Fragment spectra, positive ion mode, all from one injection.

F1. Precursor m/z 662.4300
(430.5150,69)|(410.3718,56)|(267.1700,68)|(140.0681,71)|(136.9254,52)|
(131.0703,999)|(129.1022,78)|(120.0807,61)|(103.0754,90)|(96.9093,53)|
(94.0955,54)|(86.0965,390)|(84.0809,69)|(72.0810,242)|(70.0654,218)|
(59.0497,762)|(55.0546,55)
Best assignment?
Small ions: 131.0703 C6H11O3+, 129.1022 C6H13N2O+, 120.0807 C8H10N+, 103.0754 C5H11O2+, 86.0965 C5H12N+, 84.0809 C5H10N+, 72.0810 C4H10N+, 70.0654 C4H8N+, 59.0497 C3H7O+, 55.0546 C4H7+. Often a marker: 86.0965 (leucine or isoleucine immonium), 70.0654 (proline immonium); isomers are possible. No confident formula. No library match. tR 253 s.

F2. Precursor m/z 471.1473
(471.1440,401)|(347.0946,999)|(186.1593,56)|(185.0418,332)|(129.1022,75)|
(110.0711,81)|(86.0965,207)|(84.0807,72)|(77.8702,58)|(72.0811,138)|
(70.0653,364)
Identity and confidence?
Small ions: 129.1022 C6H13N2O+, 110.0711 C5H8N3+, 86.0965 C5H12N+, 84.0807 C5H10N+, 72.0811 C4H10N+, 70.0653 C4H8N+. Often a marker: 86.0965 (leucine or isoleucine immonium), 70.0653 (proline immonium); isomers are possible. Candidate ion formulas, none certain: C17H23N6O10+ (94% of fragment height). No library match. tR 129 s.

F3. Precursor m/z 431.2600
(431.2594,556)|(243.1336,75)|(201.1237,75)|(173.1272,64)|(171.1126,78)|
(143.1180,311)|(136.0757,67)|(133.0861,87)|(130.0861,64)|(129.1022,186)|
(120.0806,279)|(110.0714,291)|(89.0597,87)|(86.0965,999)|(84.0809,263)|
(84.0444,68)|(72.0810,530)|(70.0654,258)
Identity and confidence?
Small ions: 143.1180 C7H15N2O+, 136.0757 C8H10NO+, 133.0861 C6H13O3+, 130.0861 C6H12NO2+, 129.1022 C6H13N2O+, 120.0806 C8H10N+, 110.0714 C5H8N3+, 89.0597 C4H9O2+, 86.0965 C5H12N+, 84.0809 C5H10N+, 84.0444 C4H6NO+, 72.0810 C4H10N+, 70.0654 C4H8N+. Often a marker: 120.0806 (phenylalanine immonium), 110.0714 (histidine immonium), 86.0965 (leucine or isoleucine immonium); isomers are possible. No confident formula. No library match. tR 174 s.

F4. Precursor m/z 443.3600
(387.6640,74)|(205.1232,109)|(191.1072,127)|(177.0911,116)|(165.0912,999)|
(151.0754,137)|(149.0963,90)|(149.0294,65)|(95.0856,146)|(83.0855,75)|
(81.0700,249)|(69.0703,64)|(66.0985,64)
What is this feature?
Small ions: 149.0963 C10H13O+, 95.0856 C7H11+, 83.0855 C6H11+, 81.0700 C6H9+, 69.0703 C5H9+. No confident formula. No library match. tR 460 s.

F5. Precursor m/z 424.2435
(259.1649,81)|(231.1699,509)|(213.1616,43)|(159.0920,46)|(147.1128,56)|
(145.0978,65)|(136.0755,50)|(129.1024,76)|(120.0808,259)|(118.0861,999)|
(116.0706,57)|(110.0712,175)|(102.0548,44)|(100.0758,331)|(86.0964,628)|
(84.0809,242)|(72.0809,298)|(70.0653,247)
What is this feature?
C21H34N3O6+; most likely C21H33N3O6 as [M+H]+. No structure assigned. (p = 0.88). tR 167 s.
Fragment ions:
  259.1649: C12H23N2O4+
  231.1699: C11H23N2O3+
  159.0920: C10H11N2+
  147.1128: C6H15N2O2+
  145.0978: C6H13N2O2+
  136.0755: C8H10NO+
  129.1024: C6H13N2O+
  120.0808: C8H10N+
  118.0861: C5H12NO2+
  116.0706: C5H10NO2+
  110.0712: C5H8N3+
  102.0548: C4H8NO2+
  100.0758: C5H10NO+
  86.0964: C5H12N+
  84.0809: C5H10N+
  72.0809: C4H10N+
  70.0653: C4H8N+

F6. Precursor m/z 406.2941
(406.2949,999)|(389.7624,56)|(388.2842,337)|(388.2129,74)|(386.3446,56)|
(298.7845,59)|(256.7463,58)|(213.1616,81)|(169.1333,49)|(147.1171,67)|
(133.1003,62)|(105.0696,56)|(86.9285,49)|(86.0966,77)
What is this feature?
Best ion formula, uncertain: C24H40NO4+. (p = 0.83). tR 226 s.
Fragment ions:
  406.2949: C24H40NO4+ precursor
  388.2842: C24H38NO3+
  147.1171: C11H15+
  133.1003: C10H13+
  105.0696: C8H9+
  86.0966: C5H12N+

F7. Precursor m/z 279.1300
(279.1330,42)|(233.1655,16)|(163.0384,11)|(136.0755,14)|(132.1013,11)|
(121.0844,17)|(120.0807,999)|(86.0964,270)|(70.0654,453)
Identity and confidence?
Small ions: 120.0807 C8H10N+, 86.0964 C5H12N+, 70.0654 C4H8N+. Often a marker: 120.0807 (phenylalanine immonium), 86.0964 (leucine or isoleucine immonium), 70.0654 (proline immonium); isomers are possible. Candidate ion formulas, none certain: C9H19N4O6+ (95% of fragment height). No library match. tR 154 s.

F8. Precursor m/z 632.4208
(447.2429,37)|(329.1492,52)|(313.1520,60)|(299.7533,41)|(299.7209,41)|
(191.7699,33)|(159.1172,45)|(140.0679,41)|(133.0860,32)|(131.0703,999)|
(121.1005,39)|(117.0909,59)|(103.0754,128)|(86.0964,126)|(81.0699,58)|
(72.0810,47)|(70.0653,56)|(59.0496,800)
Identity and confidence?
Small ions: 131.0703 C6H11O3+, 117.0909 C6H13O2+, 103.0754 C5H11O2+, 86.0964 C5H12N+, 81.0699 C6H9+, 70.0653 C4H8N+, 59.0496 C3H7O+. No confident formula. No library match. tR 264 s.

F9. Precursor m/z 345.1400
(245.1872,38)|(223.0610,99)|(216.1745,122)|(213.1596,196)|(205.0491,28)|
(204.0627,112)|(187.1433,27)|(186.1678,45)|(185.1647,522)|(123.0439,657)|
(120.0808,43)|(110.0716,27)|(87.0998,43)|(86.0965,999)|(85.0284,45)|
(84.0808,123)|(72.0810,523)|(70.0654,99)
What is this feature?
Small ions: 123.0439 C7H7O2+, 86.0965 C5H12N+, 84.0808 C5H10N+, 72.0810 C4H10N+, 70.0654 C4H8N+. Often a marker: 86.0965 (leucine or isoleucine immonium); isomers are possible. Candidate ion formulas, none certain: C13H21N4O7+ (84% of fragment height). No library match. tR 167 s.

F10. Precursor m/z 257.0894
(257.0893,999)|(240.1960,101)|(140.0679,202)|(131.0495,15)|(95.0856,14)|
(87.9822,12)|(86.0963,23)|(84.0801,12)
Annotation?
The ion is C12H14N2NaO3+. This ion alone may not settle the call. tR 167 s.

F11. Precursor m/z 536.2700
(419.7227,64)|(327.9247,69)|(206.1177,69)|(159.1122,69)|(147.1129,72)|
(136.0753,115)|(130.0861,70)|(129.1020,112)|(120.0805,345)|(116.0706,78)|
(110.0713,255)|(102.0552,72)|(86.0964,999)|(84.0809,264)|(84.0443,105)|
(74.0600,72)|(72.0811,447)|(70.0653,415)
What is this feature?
C25H38N5O8+; most likely C25H37N5O8 as [M+H]+. No structure assigned. A better scan would help confirm this. (p = 0.83). tR 166 s.
Possible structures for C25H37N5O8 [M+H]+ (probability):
  0.12 CC(C)CC(NC(=O)C(N)CCC(=O)O)C(=O)NC(CCC(N)=O)C(=O)NC(Cc1ccccc1)C(=O)O (in silico)
  0.88 other
Fragment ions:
  206.1177: C12H16NO2+
  159.1122: C7H15N2O2+
  147.1129: C6H15N2O2+
  136.0753: C8H10NO+
  130.0861: C6H12NO2+
  129.1020: C6H13N2O+
  120.0805: C8H10N+
  116.0706: C5H10NO2+
  110.0713: C5H8N3+
  102.0552: C4H8NO2+
  86.0964: C5H12N+
  84.0809: C5H10N+
  84.0443: C4H6NO+
  74.0600: C3H8NO+
  72.0811: C4H10N+
  70.0653: C4H8N+

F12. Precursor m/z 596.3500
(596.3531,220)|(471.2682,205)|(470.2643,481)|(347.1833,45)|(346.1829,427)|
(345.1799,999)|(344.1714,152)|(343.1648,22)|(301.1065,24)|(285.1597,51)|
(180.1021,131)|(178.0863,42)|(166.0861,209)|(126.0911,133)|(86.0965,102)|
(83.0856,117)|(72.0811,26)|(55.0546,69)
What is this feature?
Small ions: 86.0965 C5H12N+, 83.0856 C6H11+, 55.0546 C4H7+. No confident formula. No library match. tR 228 s.

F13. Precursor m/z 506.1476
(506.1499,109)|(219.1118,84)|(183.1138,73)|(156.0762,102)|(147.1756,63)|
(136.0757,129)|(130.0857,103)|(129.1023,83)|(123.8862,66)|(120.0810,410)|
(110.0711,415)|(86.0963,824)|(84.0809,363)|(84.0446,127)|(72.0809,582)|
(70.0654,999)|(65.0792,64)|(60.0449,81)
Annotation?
Small ions: 156.0762 C6H10N3O2+, 136.0757 C8H10NO+, 129.1023 C6H13N2O+, 120.0810 C8H10N+, 110.0711 C5H8N3+, 86.0963 C5H12N+, 84.0809 C5H10N+, 84.0446 C4H6NO+, 72.0809 C4H10N+, 70.0654 C4H8N+, 60.0449 C2H6NO+. Often a marker: 120.0810 (phenylalanine immonium), 110.0711 (histidine immonium), 86.0963 (leucine or isoleucine immonium); isomers are possible. No confident formula. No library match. tR 169 s.

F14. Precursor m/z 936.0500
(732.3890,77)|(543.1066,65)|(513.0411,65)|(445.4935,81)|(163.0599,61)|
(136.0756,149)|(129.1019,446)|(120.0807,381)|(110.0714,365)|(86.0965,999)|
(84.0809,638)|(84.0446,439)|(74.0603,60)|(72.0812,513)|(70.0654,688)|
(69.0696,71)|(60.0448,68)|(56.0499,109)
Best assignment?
Small ions: 136.0756 C8H10NO+, 120.0807 C8H10N+, 110.0714 C5H8N3+, 86.0965 C5H12N+, 84.0809 C5H10N+, 84.0446 C4H6NO+, 74.0603 C3H8NO+, 72.0812 C4H10N+, 70.0654 C4H8N+, 69.0696 C5H9+, 60.0448 C2H6NO+, 56.0499 C3H6N+. Often a marker: 120.0807 (phenylalanine immonium), 110.0714 (histidine immonium), 86.0965 (leucine or isoleucine immonium); isomers are possible. No confident formula. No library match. tR 286 s.

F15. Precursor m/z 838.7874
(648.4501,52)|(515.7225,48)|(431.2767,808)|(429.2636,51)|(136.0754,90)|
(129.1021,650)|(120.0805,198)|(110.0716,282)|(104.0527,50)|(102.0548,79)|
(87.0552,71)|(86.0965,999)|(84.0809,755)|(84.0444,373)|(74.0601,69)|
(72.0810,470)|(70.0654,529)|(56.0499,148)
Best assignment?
Small ions: 129.1021 C6H13N2O+, 120.0805 C8H10N+, 102.0548 C4H8NO2+, 87.0552 C3H7N2O+, 86.0965 C5H12N+, 84.0809 C5H10N+, 84.0444 C4H6NO+, 74.0601 C3H8NO+, 72.0810 C4H10N+, 70.0654 C4H8N+, 56.0499 C3H6N+. Often a marker: 120.0805 (phenylalanine immonium), 86.0965 (leucine or isoleucine immonium), 84.0809 (lysine or pipecolate immonium); isomers are possible. No confident formula. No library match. tR 289 s.

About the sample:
Organism: Mus musculus
MS platform: Q Exactive
This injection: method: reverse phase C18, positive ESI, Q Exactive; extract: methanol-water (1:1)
Title: ABX 3D Mouse Plates 1-16
